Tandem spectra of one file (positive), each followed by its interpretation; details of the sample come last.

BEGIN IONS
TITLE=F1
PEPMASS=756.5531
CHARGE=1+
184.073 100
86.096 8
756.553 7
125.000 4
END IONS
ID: C42H79NO8P+; most likely C42H78NO8P as [M+H]+. No structure assigned. Likely class: Glycerophospholipids. Confidence 0.93. RT 277 s. CE 30.
Fragment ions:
  m/z 86.096 C5H12N+
  m/z 125.000 C2H6O4P+
  m/z 184.073 C5H15NO4P+
  m/z 756.553 C42H79NO8P+ (precursor)

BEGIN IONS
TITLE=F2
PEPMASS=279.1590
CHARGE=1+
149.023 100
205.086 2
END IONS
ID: [M+H]+ of C16H22O4; a weak lead is Dibutyl phthalate, CCCCOC(=O)c1ccccc1C(=O)OCCCC or something close to it. Likely class: Benzene and substituted derivatives. Confidence 0.57. RT 260 s. CE 30.
Fragment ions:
  m/z 149.023 C8H5O3+
Ranked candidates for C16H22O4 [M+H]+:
  Dibutyl phthalate, CCCCOC(=O)c1ccccc1C(=O)OCCCC, p=44%
  Diisobutyl phthalate, CC(C)COC(=O)c1ccccc1C(=O)OCC(C)C, p=7%
  Octyl hydrogen phthalate, CCCCCCCCOC(=O)c1ccccc1C(=O)O, p=5%
  none of these, p=44%

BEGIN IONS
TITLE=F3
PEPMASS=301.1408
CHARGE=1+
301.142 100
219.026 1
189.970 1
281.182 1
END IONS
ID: The ion is C16H22NaO4+. This scan alone may not settle the call. RT 258 s. CE 30.

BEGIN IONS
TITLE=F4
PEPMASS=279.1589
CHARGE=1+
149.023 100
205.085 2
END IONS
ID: C16H23O4+; most likely C16H22O4 as [M+H]+. No structure assigned. Likely class: Benzene and substituted derivatives. Confidence 0.72. RT 262 s. CE 30.
Fragment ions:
  m/z 149.023 C8H5O3+
Ranked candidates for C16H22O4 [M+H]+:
  Dibutyl phthalate, CCCCOC(=O)c1ccccc1C(=O)OCCCC, p=44%
  Diisobutyl phthalate, CC(C)COC(=O)c1ccccc1C(=O)OCC(C)C, p=10%
  Octyl hydrogen phthalate, CCCCCCCCOC(=O)c1ccccc1C(=O)O, p=7%
  none of these, p=39%

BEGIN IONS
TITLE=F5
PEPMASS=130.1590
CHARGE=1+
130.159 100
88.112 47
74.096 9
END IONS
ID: The ion is C8H20N+. Likely class: Organonitrogen compounds. Confidence 1.00. RT 273 s. CE 30.
Fragment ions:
  m/z 74.096 C4H12N+ loss of C4H8
  m/z 88.112 C5H14N+ loss of C3H6
  m/z 130.159 C8H20N+ (precursor)

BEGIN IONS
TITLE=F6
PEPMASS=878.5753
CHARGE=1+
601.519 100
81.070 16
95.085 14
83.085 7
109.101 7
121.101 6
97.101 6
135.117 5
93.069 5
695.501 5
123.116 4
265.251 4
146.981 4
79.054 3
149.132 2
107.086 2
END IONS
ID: C45H85NO13P+; most likely C45H81O13P as [M+NH4]+. No structure assigned. Confidence 0.73. RT 264 s. CE 30.
Fragment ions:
  m/z 81.070 C6H9+
  m/z 83.085 C6H11+
  m/z 93.069 C7H9+
  m/z 95.085 C7H11+
  m/z 97.101 C7H13+
  m/z 109.101 C8H13+
  m/z 121.101 C9H13+
  m/z 123.116 C9H15+
  m/z 135.117 C10H15+
  m/z 601.519 C39H69O4+
  m/z 695.501 C40H72O7P+

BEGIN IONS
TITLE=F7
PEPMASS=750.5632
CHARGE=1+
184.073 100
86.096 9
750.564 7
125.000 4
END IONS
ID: The ion is C40H81NO9P+. Likely class: Glycerophospholipids. Confidence 1.00. RT 279 s. CE 30.
Fragment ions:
  m/z 86.096 C5H12N+
  m/z 184.073 C5H15NO4P+
  m/z 750.564 C40H81NO9P+ (precursor)

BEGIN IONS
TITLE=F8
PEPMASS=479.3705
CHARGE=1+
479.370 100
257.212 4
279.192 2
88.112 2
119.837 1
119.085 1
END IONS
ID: Tentative composition C27H52NaO5+. RT 252 s. CE 30.
Fragment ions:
  m/z 119.085 C9H11+
  m/z 257.212 C15H29O3+
  m/z 279.192 C15H28NaO3+
  m/z 479.370 C27H52NaO5+ (precursor)

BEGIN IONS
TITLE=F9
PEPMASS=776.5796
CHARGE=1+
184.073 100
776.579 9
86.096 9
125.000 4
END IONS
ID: C42H83NO9P+; most likely C42H82NO9P as [M+H]+. No structure assigned. Likely class: Glycerophospholipids. Confidence 0.85. RT 284 s. CE 30.
Fragment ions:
  m/z 86.096 C5H12N+
  m/z 125.000 C2H6O4P+
  m/z 184.073 C5H15NO4P+
  m/z 776.579 C42H83NO9P+ (precursor)

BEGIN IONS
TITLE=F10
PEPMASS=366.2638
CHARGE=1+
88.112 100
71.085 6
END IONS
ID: Tentative composition C21H36NO4+. Confidence 0.74. RT 274 s. CE 30.
Fragment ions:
  m/z 71.085 C5H11+
  m/z 88.112 C5H14N+

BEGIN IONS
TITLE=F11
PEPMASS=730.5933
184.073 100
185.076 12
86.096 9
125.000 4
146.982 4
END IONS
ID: [M+H]+ of SM 36:2;O2, C41H81N2O6P. What was isolated is the M+1 isotope of that ion. Confidence 0.93. RT 282 s. CE 30.

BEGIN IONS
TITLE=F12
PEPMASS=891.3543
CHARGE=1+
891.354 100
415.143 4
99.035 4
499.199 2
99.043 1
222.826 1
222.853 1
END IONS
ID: C53H58NaO7P2+; most likely C53H58O7P2 as [M+Na]+. No structure assigned. This ion alone may not settle the call. Confidence 0.74. RT 253 s. CE 30.
Fragment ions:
  m/z 99.043 C5H7O2+
  m/z 499.199 C22H38NaO7P2+
  m/z 891.354 C53H58NaO7P2+ (precursor)

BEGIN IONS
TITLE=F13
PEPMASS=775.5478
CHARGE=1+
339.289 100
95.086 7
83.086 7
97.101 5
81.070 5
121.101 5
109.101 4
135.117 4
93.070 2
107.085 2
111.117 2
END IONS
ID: C42H80O10P+; most likely C42H79O10P as [M+H]+. No structure assigned. Confidence 0.78. RT 276 s. CE 30.
Fragment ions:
  m/z 81.070 C6H9+
  m/z 83.086 C6H11+
  m/z 95.086 C7H11+
  m/z 97.101 C7H13+
  m/z 121.101 C9H13+
  m/z 339.289 C21H39O3+

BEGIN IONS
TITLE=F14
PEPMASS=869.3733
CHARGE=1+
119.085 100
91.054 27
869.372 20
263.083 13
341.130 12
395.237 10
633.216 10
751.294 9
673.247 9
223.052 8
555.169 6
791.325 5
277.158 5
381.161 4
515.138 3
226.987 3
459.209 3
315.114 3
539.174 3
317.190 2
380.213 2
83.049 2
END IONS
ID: C53H59O7P2+; most likely C53H58O7P2 as [M+H]+. No structure assigned. Confidence 0.79. RT 252 s. CE 30.
Fragment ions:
  m/z 91.054 C7H7+
  m/z 119.085 C9H11+
  m/z 223.052 C11H12O3P+
  m/z 263.083 C14H16O3P+
  m/z 277.158 C20H21O+
  m/z 341.130 C20H22O3P+
  m/z 381.161 C23H26O3P+
  m/z 395.237 C29H31O+
  m/z 555.169 C29H33O7P2+
  m/z 633.216 C35H39O7P2+
  m/z 673.247 C38H43O7P2+
  m/z 751.294 C44H49O7P2+
  m/z 791.325 C47H53O7P2+ loss of C6H6
  m/z 869.372 C53H59O7P2+ (precursor)
Ranked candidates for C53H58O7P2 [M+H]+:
  CC(C)(c1ccccc1)c1ccc(OP2OCC3(CO2)COP(=O)(Oc2ccc(C(C)(C)c4ccccc4)cc2C(C)(C)c2ccccc2)OC3)c(C(C)(C)c2ccccc2)c1 (in silico), p=15%
  none of these, p=85%

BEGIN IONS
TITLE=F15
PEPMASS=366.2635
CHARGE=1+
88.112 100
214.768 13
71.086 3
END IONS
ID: Tentative composition C21H36NO4+. This scan alone may not settle the call. Confidence 0.82. RT 279 s. CE 30.
Fragment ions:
  m/z 88.112 C5H14N+

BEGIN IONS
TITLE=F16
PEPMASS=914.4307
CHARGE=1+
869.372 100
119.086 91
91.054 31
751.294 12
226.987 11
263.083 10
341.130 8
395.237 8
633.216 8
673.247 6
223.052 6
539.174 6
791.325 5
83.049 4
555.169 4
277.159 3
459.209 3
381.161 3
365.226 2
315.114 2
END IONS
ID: Precursor loses C2H7N to 869.372. Low-mass fragments fit 119.086 C9H11+, 91.054 C7H7+. Commonly read as 91.054 (benzyl or tropylium), though other structures fit. RT 252 s. CE 30.

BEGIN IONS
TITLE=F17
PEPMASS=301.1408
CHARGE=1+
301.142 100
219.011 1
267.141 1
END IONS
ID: The ion is C16H22NaO4+. This ion alone may not settle the call. RT 273 s. CE 30.

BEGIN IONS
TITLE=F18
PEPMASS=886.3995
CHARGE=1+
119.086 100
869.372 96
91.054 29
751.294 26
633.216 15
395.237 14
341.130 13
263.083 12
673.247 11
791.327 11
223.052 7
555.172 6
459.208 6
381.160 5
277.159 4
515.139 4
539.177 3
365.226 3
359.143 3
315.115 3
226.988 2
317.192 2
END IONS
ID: Tentative composition C53H62NO7P2+. This ion alone may not settle the call. Confidence 0.78. RT 252 s. CE 30.
Fragment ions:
  m/z 91.054 C7H7+
  m/z 119.086 C9H11+
  m/z 223.052 C11H12O3P+
  m/z 263.083 C14H16O3P+
  m/z 277.159 C20H21O+
  m/z 341.130 C20H22O3P+
  m/z 381.160 C23H26O3P+
  m/z 395.237 C29H31O+
  m/z 459.208 C29H32O3P+
  m/z 555.172 C36H28O4P+
  m/z 633.216 C35H39O7P2+
  m/z 673.247 C38H43O7P2+
  m/z 751.294 C44H49O7P2+
  m/z 791.327 C47H53O7P2+ loss of C6H9N
  m/z 869.372 C53H59O7P2+ loss of NH3

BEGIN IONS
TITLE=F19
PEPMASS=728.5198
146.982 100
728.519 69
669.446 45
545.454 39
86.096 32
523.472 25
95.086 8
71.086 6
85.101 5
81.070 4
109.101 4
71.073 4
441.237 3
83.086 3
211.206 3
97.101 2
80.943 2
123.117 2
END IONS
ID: C38H76NNaO8P+; most likely C38H76NO8P as [M+Na]+. No structure assigned. Likely class: Glycerophospholipids. Confidence 0.73. RT 284 s. CE 30.
Fragment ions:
  m/z 71.086 C5H11+
  m/z 81.070 C6H9+
  m/z 85.101 C6H13+
  m/z 86.096 C5H12N+
  m/z 95.086 C7H11+
  m/z 109.101 C8H13+
  m/z 146.982 C2H5NaO4P+
  m/z 523.472 C33H63O4+
  m/z 545.454 C33H62NaO4+
  m/z 669.446 C35H67NaO8P+ loss of C3H9N
  m/z 728.519 C38H76NNaO8P+ (precursor)

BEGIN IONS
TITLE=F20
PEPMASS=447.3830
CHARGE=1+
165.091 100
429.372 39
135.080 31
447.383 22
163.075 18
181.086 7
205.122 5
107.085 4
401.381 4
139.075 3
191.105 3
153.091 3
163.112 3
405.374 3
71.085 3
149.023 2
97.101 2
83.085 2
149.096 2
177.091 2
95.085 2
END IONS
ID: [M+H]+ of C29H50O3; a weak lead is Tocopherylquinone, CC1=C(C)C(=O)C(CCC(C)(O)CCCC(C)CCCC(C)CCCC(C)C)=C(C)C1=O or something close to it. Likely class: Prenol lipids. Confidence 0.51. RT 274 s. CE 30.
Fragment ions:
  m/z 107.085 C8H11+
  m/z 135.080 C9H11O+
  m/z 163.075 C10H11O2+
  m/z 165.091 C10H13O2+
  m/z 181.086 C10H13O3+
  m/z 205.122 C13H17O2+
  m/z 429.372 C29H49O2+ loss of H2O
  m/z 447.383 C29H51O3+ (precursor)
Ranked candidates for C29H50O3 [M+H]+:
  Tocopherylquinone, CC1=C(C)C(=O)C(CCC(C)(O)CCCC(C)CCCC(C)CCCC(C)C)=C(C)C1=O, p=51%
  CC1=C(C)C(=O)C2(CCC(C)CCCC(C)CCCC(C)CCCC(C)C)OC2(C)C1=O, p=6%
  CC1=C(C)C2=C(CCC(C)(CCCC(C)CCCC(C)CCCC(C)C)O2)C(C)(O)C1=O, p=6%
  Cc1c(O)c(C)c2c(c1CO)OC(C)(CCCC(C)CCCC(C)CCCC(C)C)CC2, p=5%
  CC1=C(C)C(C)(O)C(=O)C2=C1OC(C)(CCCC(C)CCCC(C)CCCC(C)C)CC2, p=4%
  none of these, p=28%

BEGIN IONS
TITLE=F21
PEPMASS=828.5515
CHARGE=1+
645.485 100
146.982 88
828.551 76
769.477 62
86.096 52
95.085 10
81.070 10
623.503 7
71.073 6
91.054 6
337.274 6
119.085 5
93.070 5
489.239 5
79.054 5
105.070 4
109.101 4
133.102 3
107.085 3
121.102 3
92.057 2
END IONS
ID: C46H80NNaO8P+; most likely C46H80NO8P as [M+Na]+. No structure assigned. Confidence 0.80. RT 268 s. CE 30.
Fragment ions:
  m/z 79.054 C6H7+
  m/z 81.070 C6H9+
  m/z 86.096 C5H12N+
  m/z 91.054 C7H7+
  m/z 93.070 C7H9+
  m/z 95.085 C7H11+
  m/z 105.070 C8H9+
  m/z 119.085 C9H11+
  m/z 146.982 C2H5NaO4P+
  m/z 337.274 C21H37O3+
  m/z 623.503 C41H67O4+
  m/z 769.477 C43H71NaO8P+ loss of C3H9N
  m/z 828.551 C46H80NNaO8P+ (precursor)

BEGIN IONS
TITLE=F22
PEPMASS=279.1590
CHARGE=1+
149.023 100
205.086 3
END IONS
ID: [M+H]+ of C16H22O4; a weak lead is Dibutyl phthalate, CCCCOC(=O)c1ccccc1C(=O)OCCCC or something close to it. Likely class: Benzene and substituted derivatives. Confidence 0.62. RT 258 s. CE 30.
Fragment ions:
  m/z 149.023 C8H5O3+
Ranked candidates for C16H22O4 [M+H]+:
  Dibutyl phthalate, CCCCOC(=O)c1ccccc1C(=O)OCCCC, p=44%
  Diisobutyl phthalate, CC(C)COC(=O)c1ccccc1C(=O)OCC(C)C, p=6%
  Octyl hydrogen phthalate, CCCCCCCCOC(=O)c1ccccc1C(=O)O, p=5%
  Butyl isobutyl phthalate, CCCCOC(=O)c1ccccc1C(=O)OCC(C)C, p=3%
  none of these, p=42%

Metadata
Organism or sample type: Homo sapiens
Instrument: Thermo Q Exactive HF hybrid Orbitrap
Study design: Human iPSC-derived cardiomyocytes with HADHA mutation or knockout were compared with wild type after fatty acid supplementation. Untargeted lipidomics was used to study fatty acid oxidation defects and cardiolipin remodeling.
Run details: genotype: wild type; treatment: fatty acid supplementation; mass range: lowmz; method: reversed phase C18, positive mode; time: 12 days; material: iPSC-derived cardiomyocytes
Project: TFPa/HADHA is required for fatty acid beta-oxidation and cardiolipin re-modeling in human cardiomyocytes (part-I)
